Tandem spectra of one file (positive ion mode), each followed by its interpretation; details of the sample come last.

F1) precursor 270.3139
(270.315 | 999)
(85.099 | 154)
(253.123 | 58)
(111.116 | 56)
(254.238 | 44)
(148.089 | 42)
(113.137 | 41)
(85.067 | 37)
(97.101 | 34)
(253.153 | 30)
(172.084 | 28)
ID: Best ion formula, uncertain: C18H40N+. This scan alone may not settle the call. RT = 9.2 min

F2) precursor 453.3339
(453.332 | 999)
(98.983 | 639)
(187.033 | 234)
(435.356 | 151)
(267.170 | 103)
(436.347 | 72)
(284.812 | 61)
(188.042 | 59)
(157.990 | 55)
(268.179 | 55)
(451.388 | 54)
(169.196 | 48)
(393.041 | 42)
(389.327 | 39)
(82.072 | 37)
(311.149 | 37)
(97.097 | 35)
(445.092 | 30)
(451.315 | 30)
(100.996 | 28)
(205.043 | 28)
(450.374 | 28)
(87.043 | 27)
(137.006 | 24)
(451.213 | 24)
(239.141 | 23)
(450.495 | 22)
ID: Best ion formula, uncertain: C30H45O3+. This scan alone may not settle the call. Much of the strong signal is not assigned to this ion. RT = 9.2 min

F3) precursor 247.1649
(124.086 | 999) [C6H10N3+ (loss of C6H9N3)]
(247.162 | 263)
(148.082 | 113)
(125.090 | 99)
(165.118 | 74)
(97.073 | 62)
(189.111 | 49)
(230.138 | 47)
(129.059 | 41)
(217.878 | 35)
ID: Best ion formula, uncertain: C12H19N6+. This scan alone may not settle the call. RT = 9.3 min

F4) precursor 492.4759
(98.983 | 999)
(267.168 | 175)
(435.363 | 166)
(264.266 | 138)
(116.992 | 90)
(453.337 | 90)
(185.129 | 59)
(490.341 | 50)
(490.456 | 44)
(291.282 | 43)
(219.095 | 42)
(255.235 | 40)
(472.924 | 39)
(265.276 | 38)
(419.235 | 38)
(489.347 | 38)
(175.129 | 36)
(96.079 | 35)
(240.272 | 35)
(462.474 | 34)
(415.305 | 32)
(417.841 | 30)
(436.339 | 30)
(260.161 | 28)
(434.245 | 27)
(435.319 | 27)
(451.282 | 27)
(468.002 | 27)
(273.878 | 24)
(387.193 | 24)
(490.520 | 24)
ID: Ion formula C32H62NO2+; adduct and structure open. This scan alone may not settle the call. Much of the strong signal is not assigned to this ion. RT = 9.3 min

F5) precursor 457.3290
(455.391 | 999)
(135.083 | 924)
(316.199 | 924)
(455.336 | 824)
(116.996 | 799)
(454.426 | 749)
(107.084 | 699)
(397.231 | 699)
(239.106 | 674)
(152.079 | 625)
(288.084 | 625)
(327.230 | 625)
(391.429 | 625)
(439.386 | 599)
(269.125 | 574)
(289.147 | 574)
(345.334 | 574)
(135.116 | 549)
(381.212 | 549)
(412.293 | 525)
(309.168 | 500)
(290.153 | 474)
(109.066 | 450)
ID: Best ion formula, uncertain: C29H45O4+. This scan alone may not settle the call. RT = 9.5 min

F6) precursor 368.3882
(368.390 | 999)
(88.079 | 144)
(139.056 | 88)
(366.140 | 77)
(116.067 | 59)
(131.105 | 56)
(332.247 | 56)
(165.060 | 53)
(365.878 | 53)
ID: Best ion formula, uncertain: C24H50NO+. This scan alone may not settle the call. RT = 9.5 min

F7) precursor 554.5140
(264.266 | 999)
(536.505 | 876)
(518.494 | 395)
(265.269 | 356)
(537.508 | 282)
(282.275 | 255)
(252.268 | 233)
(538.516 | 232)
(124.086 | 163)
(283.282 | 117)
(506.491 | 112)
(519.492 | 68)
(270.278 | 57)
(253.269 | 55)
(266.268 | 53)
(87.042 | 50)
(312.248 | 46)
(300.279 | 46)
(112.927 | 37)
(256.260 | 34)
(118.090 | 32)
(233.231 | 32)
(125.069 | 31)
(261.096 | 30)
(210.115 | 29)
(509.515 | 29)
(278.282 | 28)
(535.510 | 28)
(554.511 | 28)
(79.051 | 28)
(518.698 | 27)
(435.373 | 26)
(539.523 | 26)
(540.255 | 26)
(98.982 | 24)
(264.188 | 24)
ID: Ion formula C34H68NO4+; adduct and structure open. This scan alone may not settle the call. RT = 9.5 min

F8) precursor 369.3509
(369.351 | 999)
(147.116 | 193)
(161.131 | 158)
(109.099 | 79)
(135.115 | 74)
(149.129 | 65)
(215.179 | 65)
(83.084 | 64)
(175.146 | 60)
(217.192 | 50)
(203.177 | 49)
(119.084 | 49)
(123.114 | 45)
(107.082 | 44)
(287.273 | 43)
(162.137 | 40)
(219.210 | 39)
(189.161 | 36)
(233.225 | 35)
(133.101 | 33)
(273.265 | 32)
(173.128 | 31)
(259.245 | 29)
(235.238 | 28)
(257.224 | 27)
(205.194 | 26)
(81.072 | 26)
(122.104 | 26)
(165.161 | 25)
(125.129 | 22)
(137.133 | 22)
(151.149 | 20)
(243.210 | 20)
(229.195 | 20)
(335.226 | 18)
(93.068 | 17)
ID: Ion formula C27H45+; adduct and structure open. This scan alone may not settle the call. RT = 9.6 min

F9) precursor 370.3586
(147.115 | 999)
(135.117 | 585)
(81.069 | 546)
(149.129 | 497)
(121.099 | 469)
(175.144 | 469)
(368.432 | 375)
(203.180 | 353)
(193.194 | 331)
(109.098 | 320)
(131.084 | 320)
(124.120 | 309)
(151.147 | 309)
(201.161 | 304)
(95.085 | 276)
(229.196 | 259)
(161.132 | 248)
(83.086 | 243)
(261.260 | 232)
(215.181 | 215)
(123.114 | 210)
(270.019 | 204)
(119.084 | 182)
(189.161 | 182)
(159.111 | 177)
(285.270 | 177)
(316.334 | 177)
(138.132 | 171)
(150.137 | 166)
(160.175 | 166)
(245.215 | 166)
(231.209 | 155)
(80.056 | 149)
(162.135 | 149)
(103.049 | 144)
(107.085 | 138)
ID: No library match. No formula scored well. Low-mass fragments fit 161.132 C12H17+, 135.117 C10H15+, 131.084 C10H11+, 107.085 C8H11+, 103.049 C3H7N2O2+, 95.085 C7H11+, 83.086 C6H11+, 81.069 C6H9+. RT = 9.7 min

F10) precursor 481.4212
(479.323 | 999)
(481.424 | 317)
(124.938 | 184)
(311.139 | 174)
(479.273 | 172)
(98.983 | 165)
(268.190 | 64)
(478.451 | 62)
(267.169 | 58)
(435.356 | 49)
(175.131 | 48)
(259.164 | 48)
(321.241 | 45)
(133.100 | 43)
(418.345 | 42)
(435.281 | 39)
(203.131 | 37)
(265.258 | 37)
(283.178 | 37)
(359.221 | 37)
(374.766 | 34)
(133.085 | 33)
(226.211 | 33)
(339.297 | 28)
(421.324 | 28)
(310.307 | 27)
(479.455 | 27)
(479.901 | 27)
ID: Best ion formula, uncertain: C28H58NaO4+. Another ion of the same compound would help confirm this. Much of the strong signal is not assigned to this ion. RT = 9.7 min

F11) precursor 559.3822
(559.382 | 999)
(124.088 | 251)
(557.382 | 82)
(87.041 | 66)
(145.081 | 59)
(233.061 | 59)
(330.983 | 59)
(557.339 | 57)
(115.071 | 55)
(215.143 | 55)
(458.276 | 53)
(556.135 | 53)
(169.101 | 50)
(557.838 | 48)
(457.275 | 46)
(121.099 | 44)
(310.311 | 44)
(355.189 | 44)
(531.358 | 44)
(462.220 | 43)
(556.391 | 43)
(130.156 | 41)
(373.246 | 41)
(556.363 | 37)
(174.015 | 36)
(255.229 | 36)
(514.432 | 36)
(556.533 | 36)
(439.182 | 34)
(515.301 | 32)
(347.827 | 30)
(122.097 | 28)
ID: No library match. No formula scored well. Low-mass fragments fit 169.101 C13H13+, 122.097 C8H12N+. RT = 9.7 min

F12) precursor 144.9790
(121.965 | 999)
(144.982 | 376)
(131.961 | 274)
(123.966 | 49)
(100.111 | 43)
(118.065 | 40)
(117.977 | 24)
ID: Reads as inorganic or metal-containing ion. RT = 9.7 min

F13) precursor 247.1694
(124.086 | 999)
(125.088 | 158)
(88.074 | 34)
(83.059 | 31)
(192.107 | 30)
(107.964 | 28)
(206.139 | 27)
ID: Ion formula C16H23O2+; adduct and structure open. This scan alone may not settle the call. Much of the strong signal is not assigned to this ion. RT = 9.8 min

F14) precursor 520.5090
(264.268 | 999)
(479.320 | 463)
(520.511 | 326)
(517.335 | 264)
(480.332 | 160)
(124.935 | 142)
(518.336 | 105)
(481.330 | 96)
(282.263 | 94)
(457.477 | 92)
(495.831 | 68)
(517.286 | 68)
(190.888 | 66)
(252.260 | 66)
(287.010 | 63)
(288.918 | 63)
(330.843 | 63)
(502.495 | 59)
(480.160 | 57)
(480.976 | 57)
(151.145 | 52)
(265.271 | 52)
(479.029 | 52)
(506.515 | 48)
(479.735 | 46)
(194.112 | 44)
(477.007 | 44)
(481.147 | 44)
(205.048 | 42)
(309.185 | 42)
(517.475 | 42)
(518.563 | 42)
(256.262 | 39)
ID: Ion formula C34H66NO2+; adduct and structure open. RT = 9.9 min

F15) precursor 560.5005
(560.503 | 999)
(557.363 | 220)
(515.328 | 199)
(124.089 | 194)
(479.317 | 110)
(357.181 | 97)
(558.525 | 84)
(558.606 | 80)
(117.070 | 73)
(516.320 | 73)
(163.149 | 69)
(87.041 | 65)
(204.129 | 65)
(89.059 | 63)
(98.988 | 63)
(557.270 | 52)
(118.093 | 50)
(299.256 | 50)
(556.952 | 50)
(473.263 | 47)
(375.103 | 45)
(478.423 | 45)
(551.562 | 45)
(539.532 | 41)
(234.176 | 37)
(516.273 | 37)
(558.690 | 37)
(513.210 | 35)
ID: Best ion formula, uncertain: C36H66NO3+. This scan alone may not settle the call. RT = 9.9 min

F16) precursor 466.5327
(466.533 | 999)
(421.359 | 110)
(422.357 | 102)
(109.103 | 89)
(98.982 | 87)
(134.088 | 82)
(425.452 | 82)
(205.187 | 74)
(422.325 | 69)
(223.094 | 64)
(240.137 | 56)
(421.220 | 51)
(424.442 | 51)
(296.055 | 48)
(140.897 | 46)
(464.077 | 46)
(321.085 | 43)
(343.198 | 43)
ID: Best ion formula, uncertain: C32H68N+. This scan alone may not settle the call. RT = 9.9 min

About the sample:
Organism or sample type: Homo sapiens
Mass spectrometer: maXis impact HD
Preparation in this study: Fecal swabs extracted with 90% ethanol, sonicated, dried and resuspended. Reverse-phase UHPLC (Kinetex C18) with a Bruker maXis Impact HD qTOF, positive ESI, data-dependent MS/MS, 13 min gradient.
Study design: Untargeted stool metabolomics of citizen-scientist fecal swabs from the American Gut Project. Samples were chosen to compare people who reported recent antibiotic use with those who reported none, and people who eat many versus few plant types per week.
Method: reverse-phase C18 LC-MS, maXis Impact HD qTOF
Extract: 90% ethanol-water
Material: stool (fecal swab)
Data set: American Gut Phase 1 - Metabolomics
